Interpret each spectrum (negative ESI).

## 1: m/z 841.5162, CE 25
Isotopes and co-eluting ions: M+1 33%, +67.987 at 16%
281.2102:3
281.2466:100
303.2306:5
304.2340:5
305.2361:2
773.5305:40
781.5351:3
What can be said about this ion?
Ion formula probably C43H79NaO12P-. Observed at 8.5 min.
Peak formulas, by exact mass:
m/z 281.2466 C18H33O2-
m/z 303.2306 C20H31O2-

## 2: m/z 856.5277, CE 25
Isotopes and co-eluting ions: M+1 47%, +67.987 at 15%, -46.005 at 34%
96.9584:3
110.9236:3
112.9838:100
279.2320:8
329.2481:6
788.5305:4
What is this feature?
Ion formula probably C43H80NNaO12P-. This ion alone may not settle the call. Confidence 0.58. Observed at 8.6 min.
Peak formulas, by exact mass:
m/z 112.9838 C2H2NaO4-

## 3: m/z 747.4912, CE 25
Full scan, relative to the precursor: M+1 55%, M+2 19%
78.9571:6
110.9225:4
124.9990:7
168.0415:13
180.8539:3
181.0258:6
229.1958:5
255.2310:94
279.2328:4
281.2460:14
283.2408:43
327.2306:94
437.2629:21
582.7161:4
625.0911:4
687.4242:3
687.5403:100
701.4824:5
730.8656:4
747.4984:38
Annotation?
Ion C43H72O8P-, likely [M-H]- of C43H73O8P; structure open. Class: Glycerophospholipids. This scan alone may not settle the call. Confidence 0.84. Observed at 8.6 min.
Possible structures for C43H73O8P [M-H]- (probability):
CCC=CCC=CCC=CCC=CCC=CCC=CCCC(=O)OC(COC(=O)CCCCCCCCCCCCCCC)COP(=O)(O)OCC, p=18%
CCC=CCC=CCC=CCC=CCC=CCCCC(=O)OC(COC(=O)CCCCCCCC=CCCCCCCCC)COP(=O)(O)OCC, p=6%
CCC=CCC=CCC=CCC=CCC=CCC=CCCC(=O)OC(COC(=O)CCCCCCCCCCCCCCCC)COP(=O)(O)OC, p=5%
CCC=CCC=CCC=CCC=CCC=CCC=CCCC(=O)OCC(COP(=O)(O)OCC)OC(=O)CCCCCCCCCCCCCCC (in silico), p=3%
not listed, p=68%
Peak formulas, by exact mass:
m/z 124.9990 C2H6O4P-
m/z 168.0415 C8H8O4-•
m/z 181.0258 C5H10O5P-
m/z 255.2310 C16H31O2-
m/z 281.2460 C18H33O2-
m/z 283.2408 C21H31-
m/z 327.2306 C22H31O2-
m/z 437.2629 C21H42O7P-
m/z 747.4984 C43H72O8P- precursor

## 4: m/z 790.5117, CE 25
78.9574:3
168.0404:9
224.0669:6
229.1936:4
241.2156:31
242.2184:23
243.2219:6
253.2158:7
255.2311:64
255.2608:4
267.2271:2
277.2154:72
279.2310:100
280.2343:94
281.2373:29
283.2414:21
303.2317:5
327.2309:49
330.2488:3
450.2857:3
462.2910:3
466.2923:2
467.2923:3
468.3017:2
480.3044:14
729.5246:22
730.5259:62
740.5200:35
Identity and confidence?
Ion formula probably C42H78ClNO8P-. Confidence 0.56. The spectrum may be mixed. Observed at 8.6 min.
Peak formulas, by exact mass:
m/z 229.1936 C17H25-
m/z 241.2156 C15H29O2-
m/z 253.2158 C16H29O2-
m/z 255.2311 C16H31O2-
m/z 277.2154 C18H29O2-
m/z 279.2310 C18H31O2-
m/z 283.2414 C21H31-
m/z 327.2309 C22H31O2-
m/z 480.3044 C23H47NO7P-

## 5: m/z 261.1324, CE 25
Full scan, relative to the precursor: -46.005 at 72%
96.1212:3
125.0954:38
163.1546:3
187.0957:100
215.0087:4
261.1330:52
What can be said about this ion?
Ion formula probably C12H21O6-. This scan alone may not settle the call. Confidence 0.73. Observed at 8.7 min.
Peak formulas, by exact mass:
m/z 125.0954 C8H13O-
m/z 187.0957 C9H15O4-
m/z 261.1330 C12H21O6- precursor

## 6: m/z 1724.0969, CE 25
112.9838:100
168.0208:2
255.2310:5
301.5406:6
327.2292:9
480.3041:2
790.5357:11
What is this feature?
Ion formula probably C90H165O26P2-. This ion alone may not settle the call. Much of the strong signal is not assigned to this ion. Observed at 8.7 min.

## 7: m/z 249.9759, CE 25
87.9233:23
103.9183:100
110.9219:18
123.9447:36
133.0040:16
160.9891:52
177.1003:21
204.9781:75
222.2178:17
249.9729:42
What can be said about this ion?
Reads as inorganic or metal-containing ion. Confidence 0.80. Observed at 8.7 min.

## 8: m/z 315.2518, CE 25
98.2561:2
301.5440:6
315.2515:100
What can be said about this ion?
The ion is C18H35O4-. This scan alone may not settle the call. Observed at 8.7 min.

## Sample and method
Instrument: Thermo Q Exactive Plus Orbitrap
This injection: method: negative mode, reversed phase C18; run type: pooled QC; chromatography: Reversed phase; ACQUITY UPLC CSH C18 (100 x 2.1mm,1.7um); material: Liver
Study: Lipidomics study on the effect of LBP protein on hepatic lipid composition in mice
